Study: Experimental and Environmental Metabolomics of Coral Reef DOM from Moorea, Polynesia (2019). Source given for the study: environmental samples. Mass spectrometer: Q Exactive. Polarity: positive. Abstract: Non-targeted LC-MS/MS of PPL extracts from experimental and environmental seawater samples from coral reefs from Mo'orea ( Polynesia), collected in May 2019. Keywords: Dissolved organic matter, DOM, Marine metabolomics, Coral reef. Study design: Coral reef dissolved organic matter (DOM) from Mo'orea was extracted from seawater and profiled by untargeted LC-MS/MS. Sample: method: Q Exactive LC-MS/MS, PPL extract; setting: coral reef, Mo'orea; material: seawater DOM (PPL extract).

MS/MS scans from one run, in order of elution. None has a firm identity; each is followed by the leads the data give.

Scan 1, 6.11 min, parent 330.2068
{"peaks": [[84.081, 10, "C5H10N+"], [93.070, 1, "C7H9+"], [95.049, 1, "C6H7O+"], [102.092, 21, "C5H12NO+"], [105.070, 1, "C8H9+"], [107.049, 3, "C7H7O+"], [107.086, 3, "C8H11+"], [109.065, 2, "C7H9O+"], [119.086, 1], [121.101, 2, "C9H13+"], [123.081, 2, "C8H11O+"], [131.086, 3, "C10H11+"], [135.081, 21, "C9H11O+"], [149.096, 4, "C10H13O+"], [153.091, 1, "C9H13O2+"], [167.107, 3, "C10H15O2+"], [178.123, 1, "C11H16NO+"], [179.107, 1], [189.128, 1, "C13H17O+"], [203.107, 1, "C13H15O2+"], [217.123, 1, "C14H17O2+"], [221.118, 1, "C13H17O3+"], [231.139, 2, "C15H19O2+ (loss of C5H9NO)"], [235.133, 1, "C14H19O3+ (loss of C6H9N)"], [249.113, 1], [249.149, 3, "C15H21O3+ (loss of C5H7N)"], [259.134, 1, "C16H19O3+ (loss of C4H9N)"], [267.139, 7, "C18H19O2+ (loss of C2H9NO)"], [277.144, 3], [281.138, 1], [295.020, 1], [295.118, 2], [295.154, 5], [313.128, 1], [313.164, 2], [330.207, 100, "precursor"]]}
Interpretation: [M+H]+ of C20H27NO3; a weak lead is CN(C)CC(O)COc1ccc(C(C)(C)c2ccc(O)cc2)cc1 or something close to it. Class: Benzene and substituted derivatives. Confidence 0.50.
Candidates for C20H27NO3 [M+H]+, with the chance of each: CN(C)CC(O)COc1ccc(C(C)(C)c2ccc(O)cc2)cc1 35% | CCNCC(O)COc1ccc(C(C)(C)c2ccc(O)cc2)cc1 (in silico) 7% | none of these 58%

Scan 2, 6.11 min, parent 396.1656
{"peaks": [[87.044, 5, "C4H7O2+"], [95.049, 3], [102.055, 100, "C4H8NO2+"], [105.034, 44, "C7H5O+"], [112.076, 3], [120.066, 10, "C4H10NO3+"], [129.018, 3], [142.087, 3], [157.101, 3], [160.076, 2], [170.081, 6, "C8H12NO3+"], [185.081, 4, "C9H13O4+"], [188.092, 15, "C8H14NO4+"], [206.082, 13, "C11H12NO3+"], [241.123, 2], [255.139, 4], [269.153, 4], [271.168, 3], [273.148, 3], [283.132, 2], [287.127, 2], [287.163, 3], [297.148, 6], [301.143, 3], [315.157, 11], [319.153, 3], [325.142, 4], [333.132, 4], [333.169, 6], [343.153, 12], [343.191, 2], [361.126, 6], [361.164, 18], [379.136, 6], [379.175, 13], [396.163, 17, "precursor"]]}
Interpretation: Best ion formula, uncertain: C19H26NO8+. Confidence 0.75.

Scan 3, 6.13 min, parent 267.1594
{"peaks": [[93.070, 20, "C7H9+"], [95.049, 16, "C6H7O+"], [95.086, 18, "C7H11+"], [105.070, 19, "C8H9+"], [107.086, 34, "C8H11+"], [109.065, 22, "C7H9O+"], [109.101, 17, "C8H13+"], [119.086, 30, "C9H11+"], [121.101, 25, "C9H13+"], [123.081, 22, "C8H11O+"], [133.101, 27, "C10H13+"], [135.081, 17, "C9H11O+"], [145.101, 17, "C11H13+"], [147.081, 21, "C10H11O+"], [147.117, 21, "C11H15+"], [151.076, 18, "C9H11O2+"], [161.096, 28, "C11H13O+"], [161.133, 17, "C12H17+"], [163.112, 16, "C11H15O+"], [165.091, 48, "C10H13O2+"], [175.112, 22, "C12H15O+ (loss of C3H8O3)"], [175.148, 21, "C13H19+ (loss of C2H4O4)"], [189.091, 25, "C12H13O2+ (loss of C3H10O2)"], [189.128, 26, "C13H17O+ (loss of C2H6O3)"], [193.086, 20, "C11H13O3+ (loss of C4H10O)"], [203.107, 26, "C13H15O2+ (loss of C2H8O2)"], [203.143, 61, "C14H19O+ (loss of CH2O2 + H2O)"], [207.102, 32, "C12H15O3+ (loss of C3H8O)"], [221.118, 30, "C13H17O3+ (loss of C2H6O)"], [221.153, 32, "C14H21O2+ (loss of CH2O2)"], [231.102, 25], [231.138, 40, "C15H19O2+ (loss of 2 H2O)"], [249.113, 100], [249.149, 78, "C15H21O3+ (loss of H2O)"], [250.144, 77], [267.161, 40, "precursor"]]}
Interpretation: Composition C15H23O4+; not identified further. Confidence 1.00.

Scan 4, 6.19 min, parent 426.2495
{"peaks": [[79.055, 10, "C6H7+"], [81.070, 10, "C6H9+"], [94.065, 12, "C6H8N+"], [95.049, 11, "C6H7O+"], [96.081, 78, "C6H10N+"], [97.065, 12, "C6H9O+"], [99.044, 60, "C5H7O2+"], [99.081, 8, "C6H11O+"], [107.086, 9, "C8H11+"], [109.065, 11, "C7H9O+"], [112.076, 12, "C6H10NO+"], [114.092, 14, "C6H12NO+"], [119.086, 9, "C9H11+"], [121.101, 8, "C9H13+"], [142.087, 11, "C7H12NO2+"], [143.107, 10, "C8H15O2+"], [170.081, 100, "C8H12NO3+"], [171.085, 58], [171.116, 11, "C13H15+"], [184.097, 14, "C9H14NO3+"], [202.108, 38, "C9H16NO4+"], [217.123, 8, "C14H17O2+"], [231.139, 14, "C15H19O2+"], [299.165, 8, "C19H23O3+"], [327.160, 15, "C20H23O4+ (loss of C2H13NO3)"], [331.155, 8, "C19H23O5+ (loss of C3H13NO2)"], [345.171, 22, "C20H25O5+ (loss of C2H11NO2)"], [363.144, 9], [363.182, 12], [373.166, 20], [373.204, 8], [391.138, 10], [391.177, 33], [408.236, 71], [409.188, 18], [426.253, 29, "precursor"]]}
Interpretation: C22H36NO7+; most likely C22H35NO7 as [M+H]+. No structure assigned. Confidence 0.82.

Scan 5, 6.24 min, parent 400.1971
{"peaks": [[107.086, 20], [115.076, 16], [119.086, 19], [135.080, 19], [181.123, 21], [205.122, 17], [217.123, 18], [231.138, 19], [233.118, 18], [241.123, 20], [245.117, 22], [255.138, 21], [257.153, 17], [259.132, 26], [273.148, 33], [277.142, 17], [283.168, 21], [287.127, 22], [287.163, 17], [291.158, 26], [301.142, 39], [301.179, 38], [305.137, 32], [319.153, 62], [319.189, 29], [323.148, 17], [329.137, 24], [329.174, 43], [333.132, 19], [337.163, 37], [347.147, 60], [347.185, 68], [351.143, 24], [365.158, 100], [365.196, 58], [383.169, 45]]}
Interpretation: Composition C19H30NO8+; not identified further. A better scan would help confirm this.

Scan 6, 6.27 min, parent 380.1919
{"peaks": [[87.044, 100, "C4H7O2+"], [105.055, 22, "C4H9O3+"], [155.070, 75, "C8H11O3+"], [173.081, 44, "C8H13O4+"], [191.092, 31, "C8H15O5+"], [241.106, 5], [259.118, 28, "C12H19O6+"], [277.129, 12, "C12H21O7+"], [281.154, 3], [299.128, 2], [299.164, 4], [317.138, 3], [317.175, 4], [327.123, 2], [327.159, 5], [345.134, 4], [345.169, 9], [363.143, 6], [363.181, 9]]}
Interpretation: Likely CC(O)CC(=O)OC(C)CC(=O)OC(C)CC(=O)OC(C)CC(=O)O (C16H26O9, [M+NH4]+). Class: Carboxylic acids and derivatives. Confidence 0.71.
Candidates for C16H26O9 [M+NH4]+, with the chance of each: CC(O)CC(=O)OC(C)CC(=O)OC(C)CC(=O)OC(C)CC(=O)O 71% | none of these 29%

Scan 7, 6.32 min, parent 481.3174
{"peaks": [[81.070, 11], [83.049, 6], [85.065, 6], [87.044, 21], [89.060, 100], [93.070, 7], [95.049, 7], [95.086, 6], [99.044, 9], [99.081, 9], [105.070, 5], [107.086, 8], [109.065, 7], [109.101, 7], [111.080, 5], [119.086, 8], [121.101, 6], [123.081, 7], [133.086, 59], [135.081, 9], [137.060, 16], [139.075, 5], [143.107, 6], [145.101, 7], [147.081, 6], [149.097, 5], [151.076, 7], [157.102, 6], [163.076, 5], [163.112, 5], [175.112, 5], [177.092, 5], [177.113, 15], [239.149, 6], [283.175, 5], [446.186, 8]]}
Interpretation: Fragments with one fitting formula: 157.102 C12H13+, 151.076 C9H11O2+, 149.097 C10H13O+, 145.101 C11H13+, 143.107 C8H15O2+, 137.060 C8H9O2+, 135.081 C9H11O+, 133.086 C6H13O3+, 123.081 C8H11O+, 121.101 C9H13+, 119.086 C9H11+, 111.080 C7H11O+, 109.101 C8H13+, 109.065 C7H9O+, 107.086 C8H11+, 105.070 C8H9+, 99.081 C6H11O+, 99.044 C5H7O2+, 95.086 C7H11+, 95.049 C6H7O+, 93.070 C7H9+, 89.060 C4H9O2+, 87.044 C4H7O2+, 85.065 C5H9O+, 83.049 C5H7O+, 81.070 C6H9+. Often a marker: 133.086 (polyethylene glycol unit), 89.060 (polyethylene glycol unit); isomers are possible. Ranked ion formulas (unconfirmed): C27H45O7+ 0.40. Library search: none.

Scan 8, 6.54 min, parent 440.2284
{"peaks": [[93.070, 20, "C7H9+"], [95.086, 21, "C7H11+"], [99.044, 33, "C5H7O2+"], [107.086, 18, "C8H11+"], [109.065, 19, "C7H9O+"], [119.086, 18, "C9H11+"], [135.081, 19, "C9H11O+"], [157.101, 20, "C12H13+"], [159.117, 20, "C12H15+"], [177.091, 19, "C11H13O2+"], [215.107, 18, "C14H15O2+"], [253.159, 20], [271.169, 18], [281.155, 31, "C19H21O2+"], [295.171, 23], [299.165, 32, "C19H23O3+"], [309.150, 26, "C20H21O3+"], [313.145, 20], [313.182, 28], [323.166, 19], [327.161, 33], [331.155, 21, "C19H23O5+"], [331.192, 19], [341.176, 40], [345.171, 31], [359.150, 32, "C20H23O6+ (loss of C2H11NO2)"], [359.187, 56], [369.171, 35], [377.161, 34, "C20H25O7+ (loss of C2H9NO)"], [377.199, 26], [387.143, 22], [387.182, 75, "C22H27O6+ (loss of 2 H2O + NH3)"], [405.154, 58], [405.193, 100], [423.165, 33], [423.213, 38]]}
Interpretation: C22H34NO8+; most likely C22H30O8 as [M+NH4]+. No structure assigned. Confidence 0.96.

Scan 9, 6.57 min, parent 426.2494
{"peaks": [[81.070, 10, "C6H9+"], [95.086, 11, "C7H11+"], [105.070, 12, "C8H9+"], [107.086, 12, "C8H11+"], [109.101, 12, "C8H13+"], [119.086, 13, "C9H11+"], [127.112, 14, "C8H15O+"], [145.101, 11, "C11H13+"], [157.101, 14, "C12H13+"], [171.117, 12, "C13H15+"], [183.117, 14, "C14H15+"], [197.133, 14, "C15H17+"], [225.128, 19, "C16H17O+"], [243.138, 11], [267.175, 12, "C19H23O+"], [285.149, 14], [295.170, 15, "C20H23O2+"], [299.165, 15, "C19H23O3+"], [313.144, 12, "C19H21O4+"], [313.181, 17, "C20H25O3+"], [317.176, 12, "C19H25O4+"], [327.160, 18, "C20H23O4+ (loss of C2H13NO3)"], [331.155, 15, "C19H23O5+ (loss of C3H13NO2)"], [331.192, 13], [345.171, 34, "C20H25O5+ (loss of C2H11NO2)"], [355.155, 13], [355.192, 11], [363.181, 21, "C20H27O6+ (loss of C2H9NO)"], [373.165, 34], [373.203, 16], [377.160, 11], [391.176, 51], [391.215, 12], [408.231, 100], [409.189, 28], [426.252, 11, "precursor"]]}
Interpretation: Composition C22H36NO7+; not identified further. A better scan would help confirm this. Confidence 0.96.

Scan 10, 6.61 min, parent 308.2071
{"peaks": [[97.065, 3], [101.060, 100, "C5H9O2+"], [115.076, 6, "C6H11O2+"], [122.060, 15], [138.091, 19], [273.148, 3], [290.143, 2], [290.179, 3], [291.123, 3], [291.160, 3]]}
Interpretation: Best ion formula, uncertain: C14H30NO6+. Confidence 0.63.

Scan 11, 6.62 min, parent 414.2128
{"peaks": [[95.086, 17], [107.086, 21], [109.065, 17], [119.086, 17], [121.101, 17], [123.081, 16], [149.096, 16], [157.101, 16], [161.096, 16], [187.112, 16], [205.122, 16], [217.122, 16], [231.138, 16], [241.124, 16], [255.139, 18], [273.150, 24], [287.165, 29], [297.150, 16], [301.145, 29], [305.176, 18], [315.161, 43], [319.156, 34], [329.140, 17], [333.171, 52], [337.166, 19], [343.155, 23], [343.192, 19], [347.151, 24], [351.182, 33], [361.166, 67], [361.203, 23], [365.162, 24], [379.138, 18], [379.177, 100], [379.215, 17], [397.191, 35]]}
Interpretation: C20H32NO8+; most likely C20H28O8 as [M+NH4]+. No structure assigned.

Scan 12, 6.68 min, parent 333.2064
{"peaks": [[81.070, 41, "C6H9+"], [93.070, 32, "C7H9+"], [95.049, 29, "C6H7O+"], [105.070, 33, "C8H9+"], [107.086, 41, "C8H11+"], [109.101, 50, "C8H13+"], [119.086, 39, "C9H11+"], [121.101, 29, "C9H13+"], [131.086, 39, "C10H11+"], [133.101, 30, "C10H13+"], [136.076, 73], [143.086, 41, "C11H11+"], [145.102, 47, "C11H13+"], [147.081, 31, "C10H11O+"], [150.092, 37], [157.101, 47, "C12H13+"], [159.117, 34, "C12H15+"], [164.071, 69], [169.101, 29, "C13H13+"], [171.117, 38, "C13H15+"], [173.096, 34, "C12H13O+"], [183.117, 58, "C14H15+"], [185.133, 34, "C14H17+"], [195.118, 31], [197.133, 36, "C15H17+"], [209.133, 29], [213.128, 50, "C15H17O+"], [227.141, 36], [269.154, 33, "C18H21O2+ (loss of C2H8O2)"], [273.159, 58], [283.145, 97], [287.165, 50, "C18H23O3+ (loss of C2H6O)"], [297.186, 61, "C20H25O2+ (loss of 2 H2O)"], [315.160, 49], [315.196, 100, "C20H27O3+ (loss of H2O)"], [333.208, 78, "precursor"]]}
Interpretation: C20H29O4+; most likely C20H28O4 as [M+H]+. No structure assigned. Confidence 0.83.

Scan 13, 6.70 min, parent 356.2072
{"peaks": [[107.086, 18, "C8H11+"], [119.086, 19, "C9H11+"], [133.101, 17, "C10H13+"], [135.081, 16, "C9H11O+"], [145.102, 16, "C11H13+"], [147.081, 16, "C10H11O+"], [157.101, 17, "C12H13+"], [159.117, 16, "C12H15+"], [171.117, 15, "C13H15+"], [173.133, 15, "C13H17+"], [183.117, 16, "C14H15+"], [197.133, 28, "C15H17+"], [201.128, 16], [215.143, 30, "C15H19O+"], [225.128, 33, "C16H17O+"], [229.123, 16, "C15H17O2+"], [233.154, 16, "C15H21O2+"], [243.138, 79, "C16H19O2+"], [247.133, 16, "C15H19O3+"], [247.170, 16, "C16H23O2+"], [253.123, 19, "C17H17O2+"], [257.153, 32], [261.148, 31], [271.133, 64, "C17H19O3+ (loss of CH11NO3)"], [275.127, 16, "C16H19O4+ (loss of C2H11NO2)"], [275.163, 52], [285.148, 24], [289.143, 30, "C17H21O4+ (loss of CH9NO2)"], [293.137, 25], [293.173, 24], [303.158, 85], [307.153, 20], [321.132, 31], [321.169, 100], [339.142, 28], [339.179, 65]]}
Interpretation: C18H30NO6+; most likely C18H26O6 as [M+NH4]+. No structure assigned. Confidence 0.99.

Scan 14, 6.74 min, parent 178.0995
{"peaks": [[79.055, 4, "C6H7+ (loss of C2H10ClNO)"], [81.070, 5, "C6H9+ (loss of C2H8ClNO)"], [83.049, 2], [83.086, 40, "C6H11+ (loss of C2H6ClNO)"], [84.081, 1], [86.060, 9, "C4H8NO+ (loss of C4H9Cl)"], [88.076, 2], [91.054, 2], [97.101, 63, "C7H13+ (loss of CH4ClNO)"], [100.076, 6, "C5H10NO+ (loss of C3H7Cl)"], [100.112, 10, "C6H14N+ (loss of C2H3ClO)"], [107.086, 10], [124.112, 2], [125.096, 32], [142.123, 9, "C8H16NO+ (loss of HCl)"], [146.060, 2], [178.100, 100, "precursor"]]}
Interpretation: Tentatively 8-chlorooctanamide, NC(=O)CCCCCCCCl (C8H16ClNO, [M+H]+). Class: Fatty Acyls. Confidence 0.64.
Candidates for C8H16ClNO [M+H]+, with the chance of each: 8-chlorooctanamide, NC(=O)CCCCCCCCl 64% | none of these 36%

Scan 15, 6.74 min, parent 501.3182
{"peaks": [[81.070, 3, "C6H9+"], [83.049, 3, "C5H7O+"], [93.070, 3, "C7H9+"], [95.049, 4, "C6H7O+"], [95.086, 26, "C7H11+"], [97.065, 4, "C6H9O+"], [99.044, 5, "C5H7O2+"], [107.086, 3, "C8H11+"], [109.065, 3, "C7H9O+"], [109.101, 3, "C8H13+"], [114.092, 21, "C6H12NO+"], [115.076, 8, "C6H11O2+"], [115.087, 24, "C5H11N2O+"], [116.071, 33, "C5H10NO2+"], [119.086, 3, "C9H11+"], [121.065, 3, "C8H9O+"], [121.101, 3, "C9H13+"], [123.081, 5, "C8H11O+"], [133.098, 6, "C5H13N2O2+"], [135.080, 3, "C9H11O+"], [143.086, 3, "C11H11+"], [145.101, 3, "C11H13+"], [149.097, 3, "C10H13O+"], [166.123, 8, "C10H16NO+"], [184.134, 19, "C10H18NO2+"], [211.145, 3, "C11H19N2O2+"], [229.155, 31, "C11H21N2O3+"], [247.166, 42, "C11H23N2O4+"], [255.172, 3], [298.202, 3, "C16H28NO4+"], [343.225, 4], [361.234, 14, "C17H33N2O6+"], [369.240, 5, "C19H33N2O5+"], [438.285, 5, "C24H40NO6+ (loss of CH5NO2)"], [483.310, 4], [501.318, 100, "precursor"]]}
Interpretation: C25H45N2O8+; most likely C25H44N2O8 as [M+H]+. No structure assigned. Confidence 0.88.

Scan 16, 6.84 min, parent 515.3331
{"peaks": [[84.081, 100, "C5H10N+"], [89.060, 3], [95.086, 14, "C7H11+"], [114.092, 3], [115.076, 4], [129.102, 5, "C6H13N2O+"], [130.087, 20, "C6H12NO2+"], [147.113, 5, "C6H15N2O2+"], [180.139, 16, "C11H18NO+"], [198.149, 33, "C11H20NO2+"], [243.171, 28, "C12H23N2O3+"], [261.182, 22, "C12H25N2O4+"], [357.239, 2], [375.250, 8, "C18H35N2O6+"], [383.255, 3], [452.301, 6, "C25H42NO6+ (loss of CH5NO2)"], [515.334, 68, "precursor"]]}
Interpretation: C26H47N2O8+; most likely C26H46N2O8 as [M+H]+. No structure assigned. Class: Carboxylic acids and derivatives. Confidence 0.86.
